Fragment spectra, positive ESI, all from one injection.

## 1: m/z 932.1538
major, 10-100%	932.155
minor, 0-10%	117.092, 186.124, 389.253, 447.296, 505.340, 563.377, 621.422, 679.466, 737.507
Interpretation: Formula: undetermined. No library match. Observed at 10.8 min.

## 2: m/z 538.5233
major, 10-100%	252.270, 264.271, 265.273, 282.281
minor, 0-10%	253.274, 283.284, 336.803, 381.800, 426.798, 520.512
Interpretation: Ion C34H68NO3+, likely [M+H]+ of C34H67NO3; structure open. A better scan would help confirm this. Observed at 10.9 min.
Peaks:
282.281 C18H36NO+
264.271 C18H34N+
252.270 C17H34N+

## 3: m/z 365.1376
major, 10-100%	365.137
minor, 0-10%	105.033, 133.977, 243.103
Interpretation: Tentative composition C20H22NaO5+. A better scan would help confirm this. Observed at 10.9 min.

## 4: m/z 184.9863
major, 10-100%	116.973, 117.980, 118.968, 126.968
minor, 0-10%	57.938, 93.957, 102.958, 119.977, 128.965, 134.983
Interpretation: Reads as inorganic or metal-containing ion. Observed at 11.0 min.

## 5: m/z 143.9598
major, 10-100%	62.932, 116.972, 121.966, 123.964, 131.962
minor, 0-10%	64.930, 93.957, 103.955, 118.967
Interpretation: Reads as inorganic or metal-containing ion. Observed at 11.2 min.

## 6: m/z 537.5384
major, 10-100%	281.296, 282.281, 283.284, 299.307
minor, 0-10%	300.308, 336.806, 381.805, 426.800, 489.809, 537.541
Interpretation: [M+H]+ of C34H68N2O2; a weak lead is N-[2-(hexadecanoylamino)ethyl]hexadecanamide, CCCCCCCCCCCCCCCC(=O)NCCNC(=O)CCCCCCCCCCCCCCC or something close to it. Likely class: Fatty Acyls. Observed at 11.3 min.
Peaks:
537.541 C34H69N2O2+ (precursor)
299.307 C18H39N2O+
282.281 C18H36NO+
281.296 C18H37N2+
Structure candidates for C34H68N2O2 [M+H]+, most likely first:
N-[2-(hexadecanoylamino)ethyl]hexadecanamide, CCCCCCCCCCCCCCCC(=O)NCCNC(=O)CCCCCCCCCCCCCCC 0.66
something else 0.34

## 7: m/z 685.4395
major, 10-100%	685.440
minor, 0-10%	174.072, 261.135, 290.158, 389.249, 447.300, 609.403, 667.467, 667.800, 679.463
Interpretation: Ion formula C42H63NaO4P+; adduct and structure open. This ion alone may not settle the call. Observed at 11.4 min.

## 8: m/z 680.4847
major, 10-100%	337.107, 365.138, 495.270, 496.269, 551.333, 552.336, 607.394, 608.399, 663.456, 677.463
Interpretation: Tentative composition C42H67NO4P+. A better scan would help confirm this. Observed at 11.4 min.
Peaks:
663.456 C42H64O4P+ (loss of NH3)
607.394 C38H56O4P+ (loss of C4H11N)
551.333 C34H48O4P+
496.269 C29H39NO4P+
495.270 C30H40O4P+

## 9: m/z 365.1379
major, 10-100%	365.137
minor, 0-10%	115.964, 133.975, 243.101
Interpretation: Tentative composition C20H22NaO5+. A better scan would help confirm this. Observed at 11.5 min.

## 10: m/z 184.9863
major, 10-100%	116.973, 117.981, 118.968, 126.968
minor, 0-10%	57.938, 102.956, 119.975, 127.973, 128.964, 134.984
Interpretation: Reads as inorganic or metal-containing ion. Observed at 11.5 min.

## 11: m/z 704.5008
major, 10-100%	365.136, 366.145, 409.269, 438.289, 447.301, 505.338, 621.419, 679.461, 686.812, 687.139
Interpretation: Formula: undetermined. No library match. Observed at 11.7 min.

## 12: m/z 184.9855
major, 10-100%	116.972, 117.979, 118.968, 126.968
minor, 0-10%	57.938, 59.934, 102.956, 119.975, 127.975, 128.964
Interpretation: Reads as inorganic or metal-containing ion. Observed at 12.0 min.

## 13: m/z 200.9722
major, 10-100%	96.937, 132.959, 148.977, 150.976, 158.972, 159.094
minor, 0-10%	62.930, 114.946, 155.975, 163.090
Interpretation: Reads as inorganic or metal-containing ion. Observed at 12.2 min.

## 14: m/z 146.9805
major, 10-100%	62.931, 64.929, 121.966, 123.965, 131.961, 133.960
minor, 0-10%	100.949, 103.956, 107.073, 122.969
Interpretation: Reads as inorganic or metal-containing ion. Observed at 12.2 min.

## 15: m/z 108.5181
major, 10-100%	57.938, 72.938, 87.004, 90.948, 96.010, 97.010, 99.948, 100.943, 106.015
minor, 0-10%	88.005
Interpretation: Reads as inorganic or metal-containing ion. A better scan would help confirm this. Observed at 12.2 min.

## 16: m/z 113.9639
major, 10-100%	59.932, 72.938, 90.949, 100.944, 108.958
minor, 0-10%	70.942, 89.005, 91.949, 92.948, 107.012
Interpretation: Reads as inorganic or metal-containing ion. Observed at 12.2 min.

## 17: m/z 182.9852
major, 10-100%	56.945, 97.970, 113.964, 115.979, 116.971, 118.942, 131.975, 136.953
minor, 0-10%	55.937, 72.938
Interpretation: Reads as inorganic or metal-containing ion. Observed at 12.4 min.

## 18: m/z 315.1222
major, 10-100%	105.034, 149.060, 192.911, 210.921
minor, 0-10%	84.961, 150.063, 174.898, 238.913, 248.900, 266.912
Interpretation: [M+H]+ of C18H18O5, probably Diethylene glycol dibenzoate, O=C(OCCOCCOC(=O)c1ccccc1)c1ccccc1. A better scan would help confirm this. Observed at 12.4 min.
Peaks:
149.060 C9H9O2+
105.034 C7H5O+ benzoyl
Structure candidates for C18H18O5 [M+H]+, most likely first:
Diethylene glycol dibenzoate, O=C(OCCOCCOC(=O)c1ccccc1)c1ccccc1 0.72
something else 0.28

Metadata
Source: Homo sapiens
Acquired on: maXis
Preparation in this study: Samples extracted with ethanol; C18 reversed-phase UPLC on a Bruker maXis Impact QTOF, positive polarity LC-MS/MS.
Run details: clinical group: healthy late preterm infant; method: C18 RP-UPLC maXis Impact positive mode; material: oral cavity swab
Accession: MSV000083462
